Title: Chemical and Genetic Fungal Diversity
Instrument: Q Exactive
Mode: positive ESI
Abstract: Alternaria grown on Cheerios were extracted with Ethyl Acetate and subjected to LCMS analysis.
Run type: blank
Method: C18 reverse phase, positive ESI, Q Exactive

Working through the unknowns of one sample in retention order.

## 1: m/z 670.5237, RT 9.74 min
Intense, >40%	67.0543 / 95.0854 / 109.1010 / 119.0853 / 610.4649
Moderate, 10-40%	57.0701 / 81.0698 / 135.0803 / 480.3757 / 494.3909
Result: Tentative composition C38H72NO8+. This ion alone may not settle the call. Estimated probability 0.51.
Peak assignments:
  610.4649 = C35H64NO7+
  135.0803 = C9H11O+
  119.0853 = C9H11+
  109.1010 = C8H13+
  95.0854 = C7H11+
  81.0698 = C6H9+
  67.0543 = C5H7+
  57.0701 = C4H9+

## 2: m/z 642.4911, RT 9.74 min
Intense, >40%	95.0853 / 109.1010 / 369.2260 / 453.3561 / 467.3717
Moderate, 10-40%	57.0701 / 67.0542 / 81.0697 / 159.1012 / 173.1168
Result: Ion C36H68NO8+, likely [M+NH4]+ of C36H64O8; structure open. Class: Glycerolipids. Estimated probability 0.82.
Peak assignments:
  467.3717 = C28H51O5+
  453.3561 = C27H49O5+
  369.2260 = C20H33O6+
  173.1168 = C9H17O3+
  159.1012 = C8H15O3+
  109.1010 = C8H13+
  95.0853 = C7H11+
  81.0697 = C6H9+
  67.0542 = C5H7+
  57.0701 = C4H9+

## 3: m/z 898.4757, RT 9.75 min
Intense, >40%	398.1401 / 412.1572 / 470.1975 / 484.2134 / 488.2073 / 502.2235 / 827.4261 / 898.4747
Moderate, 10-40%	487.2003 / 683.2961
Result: Unknown.

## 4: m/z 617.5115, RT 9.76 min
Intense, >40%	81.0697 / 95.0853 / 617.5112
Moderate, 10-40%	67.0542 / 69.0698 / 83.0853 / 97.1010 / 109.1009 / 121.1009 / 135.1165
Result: Tentative composition C39H69O5+. Estimated probability 0.70.
Peak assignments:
  617.5112 = precursor
  135.1165 = C10H15+
  121.1009 = C9H13+
  109.1009 = C8H13+
  97.1010 = C7H13+
  95.0853 = C7H11+
  83.0853 = C6H11+
  81.0697 = C6H9+
  69.0698 = C5H9+
  67.0542 = C5H7+

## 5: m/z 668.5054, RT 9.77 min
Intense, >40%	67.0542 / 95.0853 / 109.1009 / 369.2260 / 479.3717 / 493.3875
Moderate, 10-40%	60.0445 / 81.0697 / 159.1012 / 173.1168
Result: Tentative composition C38H70NO8+.
Peak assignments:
  493.3875 = C30H53O5+
  479.3717 = C29H51O5+
  369.2260 = C20H33O6+
  173.1168 = C9H17O3+
  159.1012 = C8H15O3+
  109.1009 = C8H13+
  95.0853 = C7H11+
  81.0697 = C6H9+
  67.0542 = C5H7+

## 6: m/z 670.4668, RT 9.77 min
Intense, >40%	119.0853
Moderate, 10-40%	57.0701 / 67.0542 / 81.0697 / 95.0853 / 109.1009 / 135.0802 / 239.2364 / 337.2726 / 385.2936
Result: Ion C40H64NO7+, likely [M+NH4]+ of C40H60O7; structure open. A better scan would help confirm this. Estimated probability 0.71.
Peak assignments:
  385.2936 = C22H41O5+
  337.2726 = C21H37O3+
  239.2364 = C16H31O+
  135.0802 = C9H11O+
  119.0853 = C9H11+
  109.1009 = C8H13+
  95.0853 = C7H11+
  81.0697 = C6H9+
  67.0542 = C5H7+
  57.0701 = C4H9+

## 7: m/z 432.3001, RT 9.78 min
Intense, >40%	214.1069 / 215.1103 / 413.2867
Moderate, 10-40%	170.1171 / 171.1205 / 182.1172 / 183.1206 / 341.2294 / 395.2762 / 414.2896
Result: By mass alone: 170.1171 C9H16NO2+.

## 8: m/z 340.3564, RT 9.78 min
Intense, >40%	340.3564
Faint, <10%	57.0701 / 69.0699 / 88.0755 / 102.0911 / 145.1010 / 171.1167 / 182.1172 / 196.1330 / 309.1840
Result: [M+H]+ of C22H45NO; a weak lead is Docosanamide, CCCCCCCCCCCCCCCCCCCCCC(N)=O or something close to it. Class: Fatty Acyls. Estimated probability 0.51.
Peak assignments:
  340.3564 = precursor
  102.0911 = C5H12NO+
  88.0755 = C4H10NO+
  69.0699 = C5H9+
  57.0701 = C4H9+
Structure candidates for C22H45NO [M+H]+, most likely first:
  Docosanamide, CCCCCCCCCCCCCCCCCCCCCC(N)=O (0.39)
  not listed (0.61)

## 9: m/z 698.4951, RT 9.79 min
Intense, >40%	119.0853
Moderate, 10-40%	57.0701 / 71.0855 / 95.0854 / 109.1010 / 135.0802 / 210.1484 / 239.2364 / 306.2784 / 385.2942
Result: By mass alone: 135.0802 C9H11O+, 119.0853 C9H11+, 109.1010 C8H13+, 95.0854 C7H11+, 71.0855 C5H11+, 57.0701 C4H9+. Tentative formulas, best first: C35H73NO10P+ (97% of fragment height).

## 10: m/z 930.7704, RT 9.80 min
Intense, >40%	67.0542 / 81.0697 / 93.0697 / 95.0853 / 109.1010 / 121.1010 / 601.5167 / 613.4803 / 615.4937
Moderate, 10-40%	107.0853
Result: Ion C57H104NO8+, likely [M+NH4]+ of C57H100O8; structure open. Estimated probability 0.87.
Peak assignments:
  613.4803 = C39H65O5+
  601.5167 = C39H69O4+
  121.1010 = C9H13+
  109.1010 = C8H13+
  107.0853 = C8H11+
  95.0853 = C7H11+
  93.0697 = C7H9+
  81.0697 = C6H9+
  67.0542 = C5H7+

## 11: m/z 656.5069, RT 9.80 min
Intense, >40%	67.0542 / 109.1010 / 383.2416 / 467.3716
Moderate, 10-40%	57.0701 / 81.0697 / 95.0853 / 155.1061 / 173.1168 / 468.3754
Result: Ion C37H70NO8+, likely [M+NH4]+ of C37H66O8; structure open. Class: Glycerolipids. Estimated probability 0.93.
Peak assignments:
  467.3716 = C28H51O5+
  383.2416 = C21H35O6+
  173.1168 = C9H17O3+
  155.1061 = C9H15O2+
  109.1010 = C8H13+
  95.0853 = C7H11+
  81.0697 = C6H9+
  67.0542 = C5H7+
  57.0701 = C4H9+

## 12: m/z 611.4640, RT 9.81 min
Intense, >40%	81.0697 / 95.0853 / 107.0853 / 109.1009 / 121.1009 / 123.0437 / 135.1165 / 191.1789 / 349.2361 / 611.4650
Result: Tentative composition C39H63O5+. This ion alone may not settle the call. Estimated probability 0.79.
Peak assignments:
  611.4650 = precursor
  349.2361 = C21H33O4+
  191.1789 = C14H23+
  135.1165 = C10H15+
  123.0437 = C7H7O2+
  121.1009 = C9H13+
  109.1009 = C8H13+
  107.0853 = C8H11+
  95.0853 = C7H11+
  81.0697 = C6H9+

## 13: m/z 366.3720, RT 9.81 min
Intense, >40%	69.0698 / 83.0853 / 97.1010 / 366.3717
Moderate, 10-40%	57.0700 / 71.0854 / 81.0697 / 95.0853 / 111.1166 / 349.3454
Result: Ion C24H48NO+, likely [M+H]+ of C24H47NO; structure open. Class: Fatty Acyls. Estimated probability 0.95.
Peak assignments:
  366.3717 = precursor
  349.3454 = C24H45O+
  111.1166 = C8H15+
  97.1010 = C7H13+
  95.0853 = C7H11+
  83.0853 = C6H11+
  81.0697 = C6H9+
  71.0854 = C5H11+
  69.0698 = C5H9+
  57.0700 = C4H9+

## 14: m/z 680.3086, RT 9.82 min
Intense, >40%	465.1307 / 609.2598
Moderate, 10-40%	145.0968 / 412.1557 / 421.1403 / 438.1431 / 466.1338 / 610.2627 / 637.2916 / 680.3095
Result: By mass alone: 145.0968 C6H13N2O2+.

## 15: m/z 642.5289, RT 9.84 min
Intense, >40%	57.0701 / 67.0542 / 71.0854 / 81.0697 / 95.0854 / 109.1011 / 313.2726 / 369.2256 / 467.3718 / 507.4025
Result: Tentative composition C37H72NO7+. Estimated probability 0.69.
Peak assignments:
  467.3718 = C28H51O5+
  313.2726 = C19H37O3+
  109.1011 = C8H13+
  95.0854 = C7H11+
  81.0697 = C6H9+
  71.0854 = C5H11+
  67.0542 = C5H7+
  57.0701 = C4H9+

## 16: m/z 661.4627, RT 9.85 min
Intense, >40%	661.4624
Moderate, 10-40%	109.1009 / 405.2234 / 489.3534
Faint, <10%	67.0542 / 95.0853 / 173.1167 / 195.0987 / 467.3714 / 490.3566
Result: Tentative composition C37H66NaO8+.
Peak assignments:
  661.4624 = precursor
  489.3534 = C28H50NaO5+
  405.2234 = C21H34NaO6+
  195.0987 = C9H16NaO3+
  173.1167 = C9H17O3+
  109.1009 = C8H13+
  95.0853 = C7H11+
  67.0542 = C5H7+

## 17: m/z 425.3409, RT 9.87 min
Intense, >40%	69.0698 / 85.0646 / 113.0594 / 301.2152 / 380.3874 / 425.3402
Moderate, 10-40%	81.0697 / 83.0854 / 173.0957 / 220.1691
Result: Ion C29H45O2+, likely [M+H]+ of C29H44O2; structure open. Class: Steroids and steroid derivatives. Estimated probability 0.80.
Peak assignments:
  425.3402 = precursor
  301.2152 = C20H29O2+
  173.0957 = C12H13O+
  113.0594 = C6H9O2+
  85.0646 = C5H9O+
  83.0854 = C6H11+
  81.0697 = C6H9+
  69.0698 = C5H9+

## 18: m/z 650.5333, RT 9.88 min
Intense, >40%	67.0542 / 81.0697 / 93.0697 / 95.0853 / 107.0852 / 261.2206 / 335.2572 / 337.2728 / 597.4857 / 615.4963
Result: Tentative composition C39H72NO6+.
Peak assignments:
  615.4963 = C39H67O5+
  597.4857 = C39H65O4+
  337.2728 = C21H37O3+
  335.2572 = C21H35O3+
  261.2206 = C18H29O+
  107.0852 = C8H11+
  95.0853 = C7H11+
  93.0697 = C7H9+
  81.0697 = C6H9+
  67.0542 = C5H7+

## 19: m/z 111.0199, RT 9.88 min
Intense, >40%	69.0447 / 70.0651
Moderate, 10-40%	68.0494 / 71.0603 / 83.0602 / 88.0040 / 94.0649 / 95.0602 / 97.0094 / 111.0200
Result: Unassigned.

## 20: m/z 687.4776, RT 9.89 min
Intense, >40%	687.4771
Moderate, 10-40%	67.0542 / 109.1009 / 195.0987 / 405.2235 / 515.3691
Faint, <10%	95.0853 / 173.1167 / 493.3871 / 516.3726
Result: Tentative composition C39H68NaO8+.
Peak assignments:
  687.4771 = precursor
  515.3691 = C30H52NaO5+
  405.2235 = C21H34NaO6+
  195.0987 = C9H16NaO3+
  173.1167 = C9H17O3+
  109.1009 = C8H13+
  95.0853 = C7H11+
  67.0542 = C5H7+

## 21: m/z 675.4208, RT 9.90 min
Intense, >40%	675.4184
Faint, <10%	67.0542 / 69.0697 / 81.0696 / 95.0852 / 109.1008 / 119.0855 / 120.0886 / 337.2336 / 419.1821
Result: By mass alone: 119.0855 C9H11+, 109.1008 C8H13+, 95.0852 C7H11+, 81.0696 C6H9+, 69.0697 C5H9+, 67.0542 C5H7+.

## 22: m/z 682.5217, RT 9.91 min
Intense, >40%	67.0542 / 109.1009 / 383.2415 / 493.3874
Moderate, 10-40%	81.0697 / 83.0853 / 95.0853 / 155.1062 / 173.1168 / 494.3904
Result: Tentative composition C39H72NO8+.
Peak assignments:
  493.3874 = C30H53O5+
  383.2415 = C21H35O6+
  173.1168 = C9H17O3+
  155.1062 = C9H15O2+
  109.1009 = C8H13+
  95.0853 = C7H11+
  83.0853 = C6H11+
  81.0697 = C6H9+
  67.0542 = C5H7+

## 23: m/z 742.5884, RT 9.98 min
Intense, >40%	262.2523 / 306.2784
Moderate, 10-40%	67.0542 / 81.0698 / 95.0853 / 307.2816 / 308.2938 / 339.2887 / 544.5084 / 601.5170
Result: By mass alone: 95.0853 C7H11+, 81.0698 C6H9+, 67.0542 C5H7+. Tentative formulas, best first: C46H81NO4P+ (92% of fragment height).

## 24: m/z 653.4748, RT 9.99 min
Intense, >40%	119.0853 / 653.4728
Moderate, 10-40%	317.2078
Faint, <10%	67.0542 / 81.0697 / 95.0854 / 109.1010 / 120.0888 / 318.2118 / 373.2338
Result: Ion C39H66NaO6+, likely [M+Na]+ of C39H66O6; structure open. Estimated probability 0.87.
Peak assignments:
  653.4728 = precursor
  373.2338 = C21H34NaO4+
  317.2078 = C18H30NaO3+
  119.0853 = C9H11+

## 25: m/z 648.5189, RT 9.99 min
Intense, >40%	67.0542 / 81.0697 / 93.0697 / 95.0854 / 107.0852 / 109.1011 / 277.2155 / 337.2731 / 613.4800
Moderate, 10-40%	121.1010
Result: Tentative composition C39H70NO6+.
Peak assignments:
  613.4800 = C39H65O5+
  337.2731 = C21H37O3+
  277.2155 = C18H29O2+
  121.1010 = C9H13+
  109.1011 = C8H13+
  107.0852 = C8H11+
  95.0854 = C7H11+
  93.0697 = C7H9+
  81.0697 = C6H9+
  67.0542 = C5H7+

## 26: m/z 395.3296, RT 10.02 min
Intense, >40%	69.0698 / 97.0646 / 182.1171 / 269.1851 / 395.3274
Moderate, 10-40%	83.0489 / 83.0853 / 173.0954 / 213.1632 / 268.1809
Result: By mass alone: 97.0646 C6H9O+, 83.0853 C6H11+, 83.0489 C5H7O+, 69.0698 C5H9+.

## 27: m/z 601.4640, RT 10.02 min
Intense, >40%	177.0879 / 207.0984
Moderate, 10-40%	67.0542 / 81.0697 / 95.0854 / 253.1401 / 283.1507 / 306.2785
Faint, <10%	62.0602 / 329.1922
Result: By mass alone: 95.0854 C7H11+, 81.0697 C6H9+, 67.0542 C5H7+, 62.0602 C2H8NO+.

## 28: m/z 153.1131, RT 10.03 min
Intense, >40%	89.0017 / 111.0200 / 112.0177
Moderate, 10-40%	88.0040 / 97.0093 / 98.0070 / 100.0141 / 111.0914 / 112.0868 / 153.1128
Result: The ion is C7H13N4+. Some main peaks are unassigned, so the spectrum may be mixed.

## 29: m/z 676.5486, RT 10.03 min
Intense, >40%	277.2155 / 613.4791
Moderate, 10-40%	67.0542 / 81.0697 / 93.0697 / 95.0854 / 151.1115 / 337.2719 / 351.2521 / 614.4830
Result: Tentative formulas, best first: C41H74NO6+ (95% of fragment height). Under C41H74NO6+: fragments: 613.4791 C39H65O5+, 351.2521 C21H35O4+, 337.2719 C21H37O3+, 277.2155 C18H29O2+, 151.1115 C10H15O+, 95.0854 C7H11+, 93.0697 C7H9+, 81.0697 C6H9+, 67.0542 C5H7+.

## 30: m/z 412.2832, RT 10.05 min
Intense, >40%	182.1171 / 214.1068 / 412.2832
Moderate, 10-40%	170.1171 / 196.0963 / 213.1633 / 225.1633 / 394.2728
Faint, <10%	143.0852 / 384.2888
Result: The ion is C26H38NO3+. Class: Prenol lipids. Estimated probability 0.99.
Peak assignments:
  412.2832 = precursor
  394.2728 = C26H36NO2+
  384.2888 = C25H38NO2+
  225.1633 = C17H21+
  213.1633 = C16H21+
  196.0963 = C10H14NO3+
  182.1171 = C10H16NO2+
  170.1171 = C9H16NO2+
  143.0852 = C11H11+

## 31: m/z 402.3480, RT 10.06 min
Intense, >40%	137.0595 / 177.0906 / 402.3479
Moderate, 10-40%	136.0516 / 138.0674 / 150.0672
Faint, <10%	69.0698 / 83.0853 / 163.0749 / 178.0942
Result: By mass alone: 137.0595 C8H9O2+, 83.0853 C6H11+, 69.0698 C5H9+.

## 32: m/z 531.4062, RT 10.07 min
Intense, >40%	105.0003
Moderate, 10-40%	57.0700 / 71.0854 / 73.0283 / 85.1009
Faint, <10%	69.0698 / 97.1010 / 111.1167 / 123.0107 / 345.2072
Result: Likely CCCCCCCCCCCCOC(=O)CCSCCC(=O)OCCCCCCC(O)CCCCC or a close isomer (C30H58O5S, [M+H]+). Class: Carboxylic acids and derivatives. Estimated probability 0.87.
Peak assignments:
  123.0107 = C3H7O3S+
  111.1167 = C8H15+
  105.0003 = C3H5O2S+
  97.1010 = C7H13+
  85.1009 = C6H13+
  73.0283 = C3H5O2+
  71.0854 = C5H11+
  69.0698 = C5H9+
  57.0700 = C4H9+
Structure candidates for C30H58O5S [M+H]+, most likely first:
  Didodecyl 3,3'-sulphinylbispropionate, CCCCCCCCCCCCOC(=O)CC[S+]([O-])CCC(=O)OCCCCCCCCCCCC (0.30)
  CCCCCCCCCCCCOC(=O)CCSCCC(=O)OCCCCCCC(O)CCCCC (0.05)
  CCCCCCCCCCCCOC(=O)CCSCC(O)C(=O)OCCCCCCCCCCCC (0.04)
  CC(C)CCCCCCCCCOC(=O)CC[S+]([O-])CCC(=O)OCCCCCCCCCC(C)C (in silico) (0.03)
  CCCCCCCCCCCCOC(=O)CCSCCC(=O)OCCCCCCCCCCCCO (in silico) (0.03)
  not listed (0.55)

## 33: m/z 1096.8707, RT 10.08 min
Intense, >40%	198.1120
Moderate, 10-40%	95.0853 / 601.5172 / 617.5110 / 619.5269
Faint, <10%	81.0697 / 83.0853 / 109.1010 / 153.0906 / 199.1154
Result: By mass alone: 109.1010 C8H13+, 95.0853 C7H11+, 83.0853 C6H11+, 81.0697 C6H9+.

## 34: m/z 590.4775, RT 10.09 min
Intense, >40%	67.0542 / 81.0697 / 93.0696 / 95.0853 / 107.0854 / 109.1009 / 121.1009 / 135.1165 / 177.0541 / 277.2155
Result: Tentative composition C36H64NO5+.
Peak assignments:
  277.2155 = C18H29O2+
  177.0541 = C10H9O3+
  135.1165 = C10H15+
  121.1009 = C9H13+
  109.1009 = C8H13+
  107.0854 = C8H11+
  95.0853 = C7H11+
  93.0696 = C7H9+
  81.0697 = C6H9+
  67.0542 = C5H7+
